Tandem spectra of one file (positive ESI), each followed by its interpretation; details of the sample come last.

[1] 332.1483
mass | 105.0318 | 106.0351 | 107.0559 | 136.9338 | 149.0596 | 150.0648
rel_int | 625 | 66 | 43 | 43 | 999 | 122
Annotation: C18H18O5, seen as [M+NH4]+; assigned to Diethylene glycol dibenzoate, O=C(OCCOCCOC(=O)c1ccccc1)c1ccccc1. Class: Benzene and substituted derivatives. This scan alone may not settle the call. (p = 0.91). Elutes at 377 s.
Chance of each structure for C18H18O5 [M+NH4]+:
0.91 Diethylene glycol dibenzoate, O=C(OCCOCCOC(=O)c1ccccc1)c1ccccc1
0.09 none of these
Assigned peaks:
105.0318 C7H5O+ benzoyl
149.0596 C9H9O2+ (piece *CCOC(=O)c1ccccc1)

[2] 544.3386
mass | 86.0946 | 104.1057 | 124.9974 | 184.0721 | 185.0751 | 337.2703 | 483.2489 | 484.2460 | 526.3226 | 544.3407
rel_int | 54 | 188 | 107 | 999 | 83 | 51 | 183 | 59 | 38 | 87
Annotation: Likely formula C28H50NO7P ([M+H]+, ion C28H51NO7P+). Class: Glycerophospholipids. This scan alone may not settle the call. (p = 0.85). Elutes at 390 s.
Assigned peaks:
104.1057 C5H14NO+
337.2703 C21H37O3+
544.3407 C28H51NO7P+ (precursor)

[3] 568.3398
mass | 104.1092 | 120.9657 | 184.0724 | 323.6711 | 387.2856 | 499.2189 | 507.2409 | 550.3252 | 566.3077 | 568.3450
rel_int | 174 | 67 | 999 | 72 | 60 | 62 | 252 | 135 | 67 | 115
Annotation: Probably LPC 22:6, C30H50NO7P, as [M+H]+. (p = 0.74). Elutes at 392 s.
Assigned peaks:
387.2856 C25H39O3+
550.3252 C30H49NO6P+ (H2O lost)

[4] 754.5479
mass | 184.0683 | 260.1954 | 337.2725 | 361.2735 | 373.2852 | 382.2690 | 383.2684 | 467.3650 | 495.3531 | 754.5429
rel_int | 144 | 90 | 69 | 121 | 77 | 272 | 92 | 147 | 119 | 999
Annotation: Not annotated. Elutes at 398 s.

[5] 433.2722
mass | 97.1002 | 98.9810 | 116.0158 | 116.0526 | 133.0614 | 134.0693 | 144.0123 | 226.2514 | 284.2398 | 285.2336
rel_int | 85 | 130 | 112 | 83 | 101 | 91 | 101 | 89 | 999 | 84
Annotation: Small ions: 97.1002 C7H13+. Formula candidates: C21H41N2O5S+ 0.09. Elutes at 398 s.

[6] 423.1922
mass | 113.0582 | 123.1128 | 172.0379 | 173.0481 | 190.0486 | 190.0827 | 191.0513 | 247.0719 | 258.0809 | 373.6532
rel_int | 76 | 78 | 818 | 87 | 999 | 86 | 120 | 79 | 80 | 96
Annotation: Best ion formula, uncertain: C24H27N2O5+. This scan alone may not settle the call. (p = 0.71). Elutes at 325 s.
Assigned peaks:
113.0582 C6H9O2+
172.0379 C10H6NO2+
190.0486 C10H8NO3+

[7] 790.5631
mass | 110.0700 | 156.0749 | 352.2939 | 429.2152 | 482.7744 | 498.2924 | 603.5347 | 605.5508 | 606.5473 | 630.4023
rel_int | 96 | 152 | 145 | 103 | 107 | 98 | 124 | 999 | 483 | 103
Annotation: Small ions: 156.0749 C6H10N3O2+, 110.0700 C5H8N3+. Elutes at 298 s.

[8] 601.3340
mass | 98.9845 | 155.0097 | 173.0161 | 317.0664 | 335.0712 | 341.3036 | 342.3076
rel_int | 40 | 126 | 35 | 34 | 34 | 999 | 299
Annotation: A weak lead: LPI 18:0, C27H53O12P, [M+H]+. (p = 0.70). Elutes at 423 s.
Assigned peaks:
155.0097 C3H8O5P+
341.3036 C21H41O3+

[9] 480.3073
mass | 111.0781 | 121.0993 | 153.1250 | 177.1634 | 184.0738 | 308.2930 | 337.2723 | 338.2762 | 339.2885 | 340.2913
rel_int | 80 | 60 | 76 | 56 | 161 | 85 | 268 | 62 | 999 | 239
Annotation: Composition C23H47NO7P+; not identified further. Class: Glycerophospholipids. This scan alone may not settle the call. (p = 0.94). Elutes at 387 s.
Assigned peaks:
177.1634 C13H21+
308.2930 C20H38NO+
337.2723 C21H37O3+
339.2885 C21H39O3+

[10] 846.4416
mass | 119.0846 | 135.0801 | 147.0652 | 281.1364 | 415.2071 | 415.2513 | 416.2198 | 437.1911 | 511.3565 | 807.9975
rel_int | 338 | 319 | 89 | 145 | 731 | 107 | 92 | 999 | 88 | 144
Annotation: Best ion formula, uncertain: C48H64NO12+. This ion alone may not settle the call. (p = 0.73). Elutes at 360 s.
Assigned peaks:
119.0846 C9H11+
135.0801 C9H11O+
147.0652 C6H11O4+
281.1364 C15H21O5+
415.2071 C24H31O6+
415.2513 C18H39O10+
416.2198 C27H30NO3+
437.1911 C26H29O6+

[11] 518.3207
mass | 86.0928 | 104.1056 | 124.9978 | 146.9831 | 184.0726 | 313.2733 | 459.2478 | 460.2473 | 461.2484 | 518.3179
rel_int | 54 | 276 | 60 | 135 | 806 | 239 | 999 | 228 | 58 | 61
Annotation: Composition C24H50NNaO7P+; not identified further. This scan alone may not settle the call. (p = 0.98). Elutes at 405 s.
Assigned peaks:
104.1056 C5H14NO+
146.9831 C4H4O4P+
313.2733 C19H37O3+
518.3179 C24H50NNaO7P+ (precursor)

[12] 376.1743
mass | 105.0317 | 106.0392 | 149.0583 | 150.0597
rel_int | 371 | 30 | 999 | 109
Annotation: Likely Triethylene glycol dibenzoate, O=C(OCCOCCOCCOC(=O)c1ccccc1)c1ccccc1 (C20H22O6, [M+NH4]+). Class: Benzene and substituted derivatives. This scan alone may not settle the call. (p = 0.90). Elutes at 384 s.
Chance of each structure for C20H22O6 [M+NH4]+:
0.90 Triethylene glycol dibenzoate, O=C(OCCOCCOCCOC(=O)c1ccccc1)c1ccccc1
0.10 none of these
Assigned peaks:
149.0583 C9H9O2+ (piece *CCOC(=O)c1ccccc1)

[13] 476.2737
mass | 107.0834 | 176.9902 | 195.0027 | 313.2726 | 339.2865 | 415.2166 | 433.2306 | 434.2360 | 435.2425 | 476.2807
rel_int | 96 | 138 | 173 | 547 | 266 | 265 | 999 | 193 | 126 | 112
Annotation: A weak lead: LPE 16:0, C21H44NO7P, [M+Na]+. This scan alone may not settle the call. (p = 0.69). Elutes at 402 s.
Assigned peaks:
176.9902 C3H7NaO5P+
313.2726 C19H37O3+
339.2865 C19H40NaO3+
433.2306 C19H39NaO7P+ (C2H5N lost)

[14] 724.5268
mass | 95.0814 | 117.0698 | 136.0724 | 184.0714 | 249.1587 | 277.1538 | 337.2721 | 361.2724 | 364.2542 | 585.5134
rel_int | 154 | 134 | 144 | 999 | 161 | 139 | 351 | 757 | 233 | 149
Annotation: Best ion formula, uncertain: C41H75NO7P+. (p = 0.77). Elutes at 377 s.
Assigned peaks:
117.0698 C9H9+
249.1587 C12H26O3P+
277.1538 C13H26O4P+
337.2721 C21H37O3+
361.2724 C23H37O3+

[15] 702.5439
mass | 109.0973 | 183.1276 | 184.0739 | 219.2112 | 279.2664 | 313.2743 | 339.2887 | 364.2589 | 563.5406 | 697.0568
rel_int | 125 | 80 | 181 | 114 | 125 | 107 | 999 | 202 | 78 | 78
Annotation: Likely formula C39H76NO7P ([M+H]+, ion C39H77NO7P+). (p = 0.79). Elutes at 390 s.
Assigned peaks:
279.2664 C19H35O+
313.2743 C22H35N+•
339.2887 C21H39O3+
364.2589 C18H39NO4P+

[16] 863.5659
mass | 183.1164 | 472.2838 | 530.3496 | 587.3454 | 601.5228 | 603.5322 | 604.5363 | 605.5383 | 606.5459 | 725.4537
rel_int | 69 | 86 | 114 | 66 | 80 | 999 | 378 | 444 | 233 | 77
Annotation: A weak lead: PI 36:2, C45H83O13P, [M+H]+. This scan alone may not settle the call. (p = 0.69). Elutes at 421 s.
Assigned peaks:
183.1164 C14H15+
603.5322 C39H71O4+
725.4537 C36H70O12P+

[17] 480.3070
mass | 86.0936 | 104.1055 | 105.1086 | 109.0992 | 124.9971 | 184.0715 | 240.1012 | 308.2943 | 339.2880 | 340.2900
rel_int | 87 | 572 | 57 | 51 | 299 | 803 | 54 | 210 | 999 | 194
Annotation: Composition C23H47NO7P+; not identified further. Class: Glycerophospholipids. This scan alone may not settle the call. (p = 0.97). Elutes at 413 s.
Assigned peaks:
104.1055 C5H14NO+
308.2943 C20H38NO+
339.2880 C21H39O3+

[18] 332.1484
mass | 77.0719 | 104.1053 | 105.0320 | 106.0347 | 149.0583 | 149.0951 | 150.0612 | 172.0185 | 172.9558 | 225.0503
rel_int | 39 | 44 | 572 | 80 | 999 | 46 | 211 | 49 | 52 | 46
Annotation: C18H18O5, seen as [M+NH4]+; assigned to Diethylene glycol dibenzoate, O=C(OCCOCCOC(=O)c1ccccc1)c1ccccc1. Class: Benzene and substituted derivatives. This scan alone may not settle the call. (p = 0.91). Elutes at 384 s.
Chance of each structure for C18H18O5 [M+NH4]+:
0.91 Diethylene glycol dibenzoate, O=C(OCCOCCOC(=O)c1ccccc1)c1ccccc1
0.09 none of these
Assigned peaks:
105.0320 C7H5O+ benzoyl
149.0583 C9H9O2+ (piece *CCOC(=O)c1ccccc1)
149.0951 C10H13O+

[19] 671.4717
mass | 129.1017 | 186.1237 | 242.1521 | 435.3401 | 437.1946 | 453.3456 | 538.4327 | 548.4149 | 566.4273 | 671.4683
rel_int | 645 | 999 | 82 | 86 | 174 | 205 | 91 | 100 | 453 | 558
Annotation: Likely formula C33H62N6O8 ([M+H]+, ion C33H63N6O8+). (p = 0.75). Elutes at 357 s.
Assigned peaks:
129.1017 C6H13N2O+
242.1521 C16H20NO+
548.4149 C30H54N5O4+
671.4683 C33H63N6O8+ (precursor)

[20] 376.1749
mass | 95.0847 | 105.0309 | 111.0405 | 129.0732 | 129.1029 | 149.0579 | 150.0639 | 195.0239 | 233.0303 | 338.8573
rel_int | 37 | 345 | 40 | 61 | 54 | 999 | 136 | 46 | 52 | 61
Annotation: Likely Triethylene glycol dibenzoate, O=C(OCCOCCOCCOC(=O)c1ccccc1)c1ccccc1 (C20H22O6, [M+NH4]+). Class: Benzene and substituted derivatives. This scan alone may not settle the call. (p = 0.90). Elutes at 376 s.
Chance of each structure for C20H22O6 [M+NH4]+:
0.90 Triethylene glycol dibenzoate, O=C(OCCOCCOCCOC(=O)c1ccccc1)c1ccccc1
0.10 none of these
Assigned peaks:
149.0579 C9H9O2+ (piece *CCOC(=O)c1ccccc1)

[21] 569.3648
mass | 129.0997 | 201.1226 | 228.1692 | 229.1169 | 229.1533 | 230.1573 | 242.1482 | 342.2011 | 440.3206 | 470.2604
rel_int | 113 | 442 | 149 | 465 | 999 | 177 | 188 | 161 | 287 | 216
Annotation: Best ion formula, uncertain: C27H49N6O7+. This scan alone may not settle the call. (p = 0.80). Elutes at 275 s.
Assigned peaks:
201.1226 C9H17N2O3+
228.1692 C11H22N3O2+
229.1533 C11H21N2O3+
242.1482 C11H20N3O3+
440.3206 C22H42N5O4+

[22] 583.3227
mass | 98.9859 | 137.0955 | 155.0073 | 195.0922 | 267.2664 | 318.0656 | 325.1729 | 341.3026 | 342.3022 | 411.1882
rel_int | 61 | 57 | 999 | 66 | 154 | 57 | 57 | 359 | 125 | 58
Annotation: Best ion formula, uncertain: C32H48NaO8+. This scan alone may not settle the call. Some main peaks are unassigned, so the spectrum may be mixed. Elutes at 423 s.

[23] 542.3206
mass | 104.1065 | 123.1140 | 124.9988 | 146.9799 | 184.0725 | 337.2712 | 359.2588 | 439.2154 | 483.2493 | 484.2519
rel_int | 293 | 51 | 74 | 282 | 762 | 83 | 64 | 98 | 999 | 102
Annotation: Composition C26H50NNaO7P+; not identified further. Class: Glycerophospholipids. (p = 0.97). Elutes at 389 s.
Assigned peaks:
104.1065 C5H14NO+
146.9799 C2H5NaO4P+
337.2712 C21H37O3+

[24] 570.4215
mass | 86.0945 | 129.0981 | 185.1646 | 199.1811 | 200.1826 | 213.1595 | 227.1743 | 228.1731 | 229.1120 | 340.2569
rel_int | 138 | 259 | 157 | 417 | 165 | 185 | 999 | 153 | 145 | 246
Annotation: Best ion formula, uncertain: C29H56N5O6+. (p = 0.58). Elutes at 269 s.
Assigned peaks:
227.1743 C12H23N2O2+
228.1731 C16H22N+
229.1120 C5H17N4O6+
340.2569 C18H34N3O3+

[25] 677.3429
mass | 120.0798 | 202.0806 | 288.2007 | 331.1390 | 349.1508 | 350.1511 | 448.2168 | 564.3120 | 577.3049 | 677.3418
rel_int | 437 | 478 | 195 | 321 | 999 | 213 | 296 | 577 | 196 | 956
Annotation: Small ions: 120.0798 C8H10N+. Commonly read as 120.0798 (phenylalanine immonium), though other structures fit. Elutes at 270 s.

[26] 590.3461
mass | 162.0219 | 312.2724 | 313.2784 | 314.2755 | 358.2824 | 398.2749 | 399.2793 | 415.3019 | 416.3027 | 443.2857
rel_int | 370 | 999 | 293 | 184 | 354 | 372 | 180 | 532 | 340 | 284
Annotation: Likely formula C28H51N3O8S ([M+H]+, ion C28H52N3O8S+). This scan alone may not settle the call. (p = 0.86). Elutes at 423 s.
Assigned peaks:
358.2824 C22H36N3O+
398.2749 C21H38N2O5+•
443.2857 C26H39N2O4+

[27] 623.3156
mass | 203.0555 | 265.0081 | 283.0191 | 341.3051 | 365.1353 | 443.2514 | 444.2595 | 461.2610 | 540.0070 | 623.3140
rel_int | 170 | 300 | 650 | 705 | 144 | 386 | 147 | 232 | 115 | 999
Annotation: Best ion formula, uncertain: C27H53NaO12P+. (p = 0.74). Elutes at 425 s.
Assigned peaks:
365.1353 C15H26O8P+
443.2514 C21H41NaO6P+
461.2610 C21H43NaO7P+
623.3140 C27H53NaO12P+ (precursor)

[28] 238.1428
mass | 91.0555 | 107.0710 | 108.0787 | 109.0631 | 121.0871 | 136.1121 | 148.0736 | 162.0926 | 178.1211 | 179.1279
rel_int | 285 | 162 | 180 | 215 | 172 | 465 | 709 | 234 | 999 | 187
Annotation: Best ion formula, uncertain: C13H20NO3+. This scan alone may not settle the call. Elutes at 301 s.

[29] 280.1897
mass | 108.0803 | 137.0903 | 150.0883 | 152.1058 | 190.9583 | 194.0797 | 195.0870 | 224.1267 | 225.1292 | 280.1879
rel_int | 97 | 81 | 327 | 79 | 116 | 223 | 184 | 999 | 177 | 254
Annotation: Likely formula C16H25NO3 ([M+H]+, ion C16H26NO3+). (p = 0.76). Elutes at 402 s.
Assigned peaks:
108.0803 C7H10N+
152.1058 C9H14NO+
194.0797 C10H12NO3+ (C6H14 lost)
195.0870 C10H13NO3+•
224.1267 C12H18NO3+ (C4H8 lost)
280.1879 C16H26NO3+ (precursor)

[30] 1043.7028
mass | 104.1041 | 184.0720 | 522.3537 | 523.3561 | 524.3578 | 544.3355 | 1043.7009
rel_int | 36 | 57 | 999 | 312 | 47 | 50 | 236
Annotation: Composition C52H105N2O14P2+; not identified further. Some main peaks are unassigned, so the spectrum may be mixed. Elutes at 414 s.

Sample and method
Source: Homo sapiens
Acquired on: maXis
Study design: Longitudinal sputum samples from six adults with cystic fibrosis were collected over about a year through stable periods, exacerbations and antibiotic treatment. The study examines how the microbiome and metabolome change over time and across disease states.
Extract: ethyl acetate and methanol
Clinical group: cystic fibrosis
Material: sputum
Method: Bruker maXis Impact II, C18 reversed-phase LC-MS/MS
Study: Longitudinal CF Sputum Samples
